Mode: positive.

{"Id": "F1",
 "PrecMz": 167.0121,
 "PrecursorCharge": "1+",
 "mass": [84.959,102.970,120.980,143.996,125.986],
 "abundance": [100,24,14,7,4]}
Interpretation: Reads as inorganic or metal-containing ion. RT 536 s.

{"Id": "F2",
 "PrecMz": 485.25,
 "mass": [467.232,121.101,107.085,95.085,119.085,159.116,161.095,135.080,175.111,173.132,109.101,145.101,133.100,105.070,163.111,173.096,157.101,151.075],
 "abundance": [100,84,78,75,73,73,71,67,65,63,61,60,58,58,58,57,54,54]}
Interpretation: Fragments with one fitting formula: 173.132 C13H17+, 163.111 C11H15O+, 159.116 C12H15+, 157.101 C12H13+, 151.075 C9H11O2+, 145.101 C11H13+, 133.100 C10H13+, 121.101 C9H13+, 119.085 C9H11+, 109.101 C8H13+, 107.085 C8H11+, 105.070 C8H9+, 95.085 C7H11+. Formula: undetermined. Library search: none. RT 541 s.

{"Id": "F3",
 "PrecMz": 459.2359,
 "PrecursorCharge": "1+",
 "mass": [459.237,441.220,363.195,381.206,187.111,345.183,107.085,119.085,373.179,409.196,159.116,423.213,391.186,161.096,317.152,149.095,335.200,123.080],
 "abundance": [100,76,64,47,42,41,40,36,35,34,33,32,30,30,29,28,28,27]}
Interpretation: Fragments with one fitting formula: 159.116 C12H15+, 149.095 C10H13O+, 123.080 C8H11O+, 119.085 C9H11+, 107.085 C8H11+. Formula: undetermined. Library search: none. RT 548 s.

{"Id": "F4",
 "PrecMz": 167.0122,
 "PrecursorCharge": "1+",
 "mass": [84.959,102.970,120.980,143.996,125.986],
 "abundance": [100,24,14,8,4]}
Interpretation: Reads as inorganic or metal-containing ion. RT 549 s.

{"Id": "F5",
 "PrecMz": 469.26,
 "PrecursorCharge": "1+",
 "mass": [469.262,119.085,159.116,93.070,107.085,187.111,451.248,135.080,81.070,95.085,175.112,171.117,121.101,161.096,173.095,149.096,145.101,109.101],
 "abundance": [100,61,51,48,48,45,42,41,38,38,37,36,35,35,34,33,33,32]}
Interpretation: Fragments with one fitting formula: 171.117 C13H15+, 159.116 C12H15+, 149.096 C10H13O+, 145.101 C11H13+, 135.080 C9H11O+, 121.101 C9H13+, 119.085 C9H11+, 109.101 C8H13+, 107.085 C8H11+, 95.085 C7H11+, 93.070 C7H9+, 81.070 C6H9+. Formula: undetermined. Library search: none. RT 550 s.

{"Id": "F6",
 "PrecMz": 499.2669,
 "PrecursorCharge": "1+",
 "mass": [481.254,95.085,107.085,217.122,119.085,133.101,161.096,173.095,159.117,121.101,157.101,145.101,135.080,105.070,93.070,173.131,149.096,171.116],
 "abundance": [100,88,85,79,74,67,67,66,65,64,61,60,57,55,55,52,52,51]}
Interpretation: Fragments with one fitting formula: 173.131 C13H17+, 171.116 C13H15+, 159.117 C12H15+, 157.101 C12H13+, 149.096 C10H13O+, 145.101 C11H13+, 135.080 C9H11O+, 133.101 C10H13+, 121.101 C9H13+, 119.085 C9H11+, 107.085 C8H11+, 105.070 C8H9+, 95.085 C7H11+, 93.070 C7H9+. Formula: undetermined. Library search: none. RT 550 s.

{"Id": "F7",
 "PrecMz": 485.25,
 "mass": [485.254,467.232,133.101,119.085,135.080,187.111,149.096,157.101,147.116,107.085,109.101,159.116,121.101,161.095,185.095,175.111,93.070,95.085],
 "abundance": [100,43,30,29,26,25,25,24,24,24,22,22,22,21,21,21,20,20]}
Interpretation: Fragments with one fitting formula: 159.116 C12H15+, 157.101 C12H13+, 149.096 C10H13O+, 147.116 C11H15+, 135.080 C9H11O+, 133.101 C10H13+, 121.101 C9H13+, 119.085 C9H11+, 109.101 C8H13+, 107.085 C8H11+, 95.085 C7H11+, 93.070 C7H9+. Formula: undetermined. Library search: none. RT 556 s.

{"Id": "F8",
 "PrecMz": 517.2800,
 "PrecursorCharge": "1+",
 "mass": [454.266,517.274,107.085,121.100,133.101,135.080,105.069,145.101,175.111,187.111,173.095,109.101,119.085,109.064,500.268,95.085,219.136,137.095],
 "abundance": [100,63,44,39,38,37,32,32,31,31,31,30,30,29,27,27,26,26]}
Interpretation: Fragments with one fitting formula: 145.101 C11H13+, 137.095 C9H13O+, 135.080 C9H11O+, 133.101 C10H13+, 121.100 C9H13+, 119.085 C9H11+, 109.101 C8H13+, 109.064 C7H9O+, 107.085 C8H11+, 105.069 C8H9+, 95.085 C7H11+. Formula: undetermined. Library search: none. RT 560 s.

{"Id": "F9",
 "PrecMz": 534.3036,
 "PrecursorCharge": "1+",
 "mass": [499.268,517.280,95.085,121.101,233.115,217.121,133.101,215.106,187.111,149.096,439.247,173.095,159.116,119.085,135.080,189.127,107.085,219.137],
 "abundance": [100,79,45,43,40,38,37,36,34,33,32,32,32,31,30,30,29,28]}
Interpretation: Fragments with one fitting formula: 159.116 C12H15+, 149.096 C10H13O+, 133.101 C10H13+, 121.101 C9H13+, 119.085 C9H11+, 107.085 C8H11+, 95.085 C7H11+. Formula: undetermined. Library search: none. RT 567 s.

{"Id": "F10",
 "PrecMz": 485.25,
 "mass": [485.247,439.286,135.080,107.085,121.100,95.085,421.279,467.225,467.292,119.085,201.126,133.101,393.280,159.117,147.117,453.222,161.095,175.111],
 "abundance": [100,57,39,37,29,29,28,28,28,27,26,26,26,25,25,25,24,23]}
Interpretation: Fragments with one fitting formula: 159.117 C12H15+, 147.117 C11H15+, 135.080 C9H11O+, 133.101 C10H13+, 121.100 C9H13+, 119.085 C9H11+, 107.085 C8H11+, 95.085 C7H11+. Formula: undetermined. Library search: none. RT 570 s.

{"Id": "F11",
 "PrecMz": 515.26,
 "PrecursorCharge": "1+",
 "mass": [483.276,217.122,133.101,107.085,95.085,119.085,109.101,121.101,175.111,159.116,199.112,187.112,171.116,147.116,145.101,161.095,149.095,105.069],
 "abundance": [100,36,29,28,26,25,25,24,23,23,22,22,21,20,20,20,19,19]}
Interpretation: Fragments with one fitting formula: 171.116 C13H15+, 159.116 C12H15+, 149.095 C10H13O+, 147.116 C11H15+, 145.101 C11H13+, 133.101 C10H13+, 121.101 C9H13+, 119.085 C9H11+, 109.101 C8H13+, 107.085 C8H11+, 105.069 C8H9+, 95.085 C7H11+. Formula: undetermined. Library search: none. RT 571 s.

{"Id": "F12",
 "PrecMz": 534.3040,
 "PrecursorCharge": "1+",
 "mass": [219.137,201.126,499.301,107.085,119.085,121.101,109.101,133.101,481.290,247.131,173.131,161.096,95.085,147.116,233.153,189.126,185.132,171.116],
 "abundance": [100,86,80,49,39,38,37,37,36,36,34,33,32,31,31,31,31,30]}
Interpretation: Fragments with one fitting formula: 173.131 C13H17+, 171.116 C13H15+, 147.116 C11H15+, 133.101 C10H13+, 121.101 C9H13+, 119.085 C9H11+, 109.101 C8H13+, 107.085 C8H11+, 95.085 C7H11+. Formula: undetermined. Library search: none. RT 580 s.

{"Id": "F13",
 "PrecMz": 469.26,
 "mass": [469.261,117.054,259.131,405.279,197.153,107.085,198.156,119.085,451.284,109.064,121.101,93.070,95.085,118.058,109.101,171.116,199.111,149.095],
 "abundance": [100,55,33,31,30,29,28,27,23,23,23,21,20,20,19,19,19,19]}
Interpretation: Fragments with one fitting formula: 171.116 C13H15+, 149.095 C10H13O+, 121.101 C9H13+, 119.085 C9H11+, 117.054 C5H9O3+, 109.101 C8H13+, 109.064 C7H9O+, 107.085 C8H11+, 95.085 C7H11+, 93.070 C7H9+. Formula: undetermined. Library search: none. RT 582 s.

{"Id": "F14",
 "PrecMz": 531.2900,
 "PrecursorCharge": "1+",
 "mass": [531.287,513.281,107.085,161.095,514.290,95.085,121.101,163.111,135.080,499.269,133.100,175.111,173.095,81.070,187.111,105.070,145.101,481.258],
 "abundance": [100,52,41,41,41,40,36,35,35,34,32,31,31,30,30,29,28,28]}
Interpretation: Fragments with one fitting formula: 163.111 C11H15O+, 145.101 C11H13+, 135.080 C9H11O+, 133.100 C10H13+, 121.101 C9H13+, 107.085 C8H11+, 105.070 C8H9+, 95.085 C7H11+, 81.070 C6H9+. Formula: undetermined. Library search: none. RT 583 s.

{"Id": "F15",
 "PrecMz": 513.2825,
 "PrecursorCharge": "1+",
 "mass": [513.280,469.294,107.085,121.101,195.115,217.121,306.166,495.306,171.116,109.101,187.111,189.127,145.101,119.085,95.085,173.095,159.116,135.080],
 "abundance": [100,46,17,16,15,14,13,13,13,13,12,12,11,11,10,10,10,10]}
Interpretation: Fragments with one fitting formula: 171.116 C13H15+, 159.116 C12H15+, 145.101 C11H13+, 135.080 C9H11O+, 121.101 C9H13+, 119.085 C9H11+, 109.101 C8H13+, 107.085 C8H11+, 95.085 C7H11+. Formula: undetermined. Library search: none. RT 585 s.

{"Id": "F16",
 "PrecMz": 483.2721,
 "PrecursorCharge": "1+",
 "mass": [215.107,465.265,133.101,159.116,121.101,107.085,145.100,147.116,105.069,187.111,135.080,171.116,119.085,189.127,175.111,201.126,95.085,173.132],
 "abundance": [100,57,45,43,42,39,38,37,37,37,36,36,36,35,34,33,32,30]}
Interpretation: Fragments with one fitting formula: 173.132 C13H17+, 171.116 C13H15+, 159.116 C12H15+, 147.116 C11H15+, 145.100 C11H13+, 135.080 C9H11O+, 133.101 C10H13+, 121.101 C9H13+, 119.085 C9H11+, 107.085 C8H11+, 105.069 C8H9+, 95.085 C7H11+. Formula: undetermined. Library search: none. RT 587 s.

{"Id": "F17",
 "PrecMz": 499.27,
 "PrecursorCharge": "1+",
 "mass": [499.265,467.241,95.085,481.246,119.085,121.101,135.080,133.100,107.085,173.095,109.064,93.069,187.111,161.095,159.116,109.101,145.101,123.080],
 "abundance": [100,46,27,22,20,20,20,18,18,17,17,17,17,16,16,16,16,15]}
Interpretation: Fragments with one fitting formula: 159.116 C12H15+, 145.101 C11H13+, 135.080 C9H11O+, 133.100 C10H13+, 123.080 C8H11O+, 121.101 C9H13+, 119.085 C9H11+, 109.101 C8H13+, 109.064 C7H9O+, 107.085 C8H11+, 95.085 C7H11+, 93.069 C7H9+. Formula: undetermined. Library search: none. RT 588 s.

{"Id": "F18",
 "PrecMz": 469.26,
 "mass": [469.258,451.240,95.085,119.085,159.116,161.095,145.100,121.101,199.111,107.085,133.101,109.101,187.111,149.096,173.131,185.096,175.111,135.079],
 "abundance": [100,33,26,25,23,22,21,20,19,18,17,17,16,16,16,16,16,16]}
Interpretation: Fragments with one fitting formula: 173.131 C13H17+, 159.116 C12H15+, 149.096 C10H13O+, 145.100 C11H13+, 133.101 C10H13+, 121.101 C9H13+, 119.085 C9H11+, 109.101 C8H13+, 107.085 C8H11+, 95.085 C7H11+. Formula: undetermined. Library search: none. RT 590 s.

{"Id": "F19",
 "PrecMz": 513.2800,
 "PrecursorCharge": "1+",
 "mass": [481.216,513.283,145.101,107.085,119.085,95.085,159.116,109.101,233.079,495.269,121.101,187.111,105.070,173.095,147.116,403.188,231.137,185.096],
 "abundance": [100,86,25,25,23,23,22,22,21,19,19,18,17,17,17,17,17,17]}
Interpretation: Fragments with one fitting formula: 159.116 C12H15+, 147.116 C11H15+, 145.101 C11H13+, 121.101 C9H13+, 119.085 C9H11+, 109.101 C8H13+, 107.085 C8H11+, 105.070 C8H9+, 95.085 C7H11+. Formula: undetermined. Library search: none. RT 591 s.

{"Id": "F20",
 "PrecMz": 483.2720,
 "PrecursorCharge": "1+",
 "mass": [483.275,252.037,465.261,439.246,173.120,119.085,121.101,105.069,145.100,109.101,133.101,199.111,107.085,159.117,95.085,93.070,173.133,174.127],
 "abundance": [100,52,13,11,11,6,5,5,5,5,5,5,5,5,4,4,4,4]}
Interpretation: Fragments with one fitting formula: 174.127 C12H16N+, 159.117 C12H15+, 145.100 C11H13+, 133.101 C10H13+, 121.101 C9H13+, 119.085 C9H11+, 109.101 C8H13+, 107.085 C8H11+, 105.069 C8H9+, 95.085 C7H11+, 93.070 C7H9+. Formula: undetermined. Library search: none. RT 593 s.

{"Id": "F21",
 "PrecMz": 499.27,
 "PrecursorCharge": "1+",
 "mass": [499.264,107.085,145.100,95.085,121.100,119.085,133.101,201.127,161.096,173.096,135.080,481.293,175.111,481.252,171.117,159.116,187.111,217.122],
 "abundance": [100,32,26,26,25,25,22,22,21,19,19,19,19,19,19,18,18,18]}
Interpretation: Fragments with one fitting formula: 171.117 C13H15+, 159.116 C12H15+, 145.100 C11H13+, 135.080 C9H11O+, 133.101 C10H13+, 121.100 C9H13+, 119.085 C9H11+, 107.085 C8H11+, 95.085 C7H11+. Formula: undetermined. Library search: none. RT 594 s.

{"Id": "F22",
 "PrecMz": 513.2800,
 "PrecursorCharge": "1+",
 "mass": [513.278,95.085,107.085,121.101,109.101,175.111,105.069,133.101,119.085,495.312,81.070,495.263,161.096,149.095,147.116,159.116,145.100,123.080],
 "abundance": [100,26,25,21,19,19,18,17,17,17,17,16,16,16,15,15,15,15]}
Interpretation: Fragments with one fitting formula: 159.116 C12H15+, 149.095 C10H13O+, 147.116 C11H15+, 145.100 C11H13+, 133.101 C10H13+, 123.080 C8H11O+, 121.101 C9H13+, 119.085 C9H11+, 109.101 C8H13+, 107.085 C8H11+, 105.069 C8H9+, 95.085 C7H11+, 81.070 C6H9+. Formula: undetermined. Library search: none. RT 603 s.

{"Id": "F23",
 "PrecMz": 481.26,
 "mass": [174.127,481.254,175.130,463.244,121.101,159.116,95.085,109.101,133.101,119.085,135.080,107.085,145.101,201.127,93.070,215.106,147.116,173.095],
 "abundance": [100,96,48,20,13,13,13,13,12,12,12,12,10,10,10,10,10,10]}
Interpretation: Fragments with one fitting formula: 174.127 C12H16N+, 159.116 C12H15+, 147.116 C11H15+, 145.101 C11H13+, 135.080 C9H11O+, 133.101 C10H13+, 121.101 C9H13+, 119.085 C9H11+, 109.101 C8H13+, 107.085 C8H11+, 95.085 C7H11+, 93.070 C7H9+. Formula: undetermined. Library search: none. RT 604 s.

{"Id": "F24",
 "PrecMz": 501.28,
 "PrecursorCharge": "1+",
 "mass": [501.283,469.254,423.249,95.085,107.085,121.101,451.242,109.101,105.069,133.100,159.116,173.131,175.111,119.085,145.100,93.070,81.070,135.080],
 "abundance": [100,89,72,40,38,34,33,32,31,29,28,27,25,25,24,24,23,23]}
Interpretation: Fragments with one fitting formula: 173.131 C13H17+, 159.116 C12H15+, 145.100 C11H13+, 135.080 C9H11O+, 133.100 C10H13+, 121.101 C9H13+, 119.085 C9H11+, 109.101 C8H13+, 107.085 C8H11+, 105.069 C8H9+, 95.085 C7H11+, 93.070 C7H9+, 81.070 C6H9+. Formula: undetermined. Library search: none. RT 607 s.

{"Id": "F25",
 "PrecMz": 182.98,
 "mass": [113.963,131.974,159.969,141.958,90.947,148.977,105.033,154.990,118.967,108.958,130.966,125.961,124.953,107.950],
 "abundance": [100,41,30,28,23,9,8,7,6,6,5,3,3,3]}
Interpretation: Reads as inorganic or metal-containing ion. RT 611 s.

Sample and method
Source given for the study: environmental samples
Acquired on: Q Exactive
Run details: method: C18 reverse phase, positive mode, Q Exactive; setting: Amazon rain-forest soil; extract: solid phase extraction (PPL), methanol; material: soil dissolved organic matter
Dataset: Soil DOM
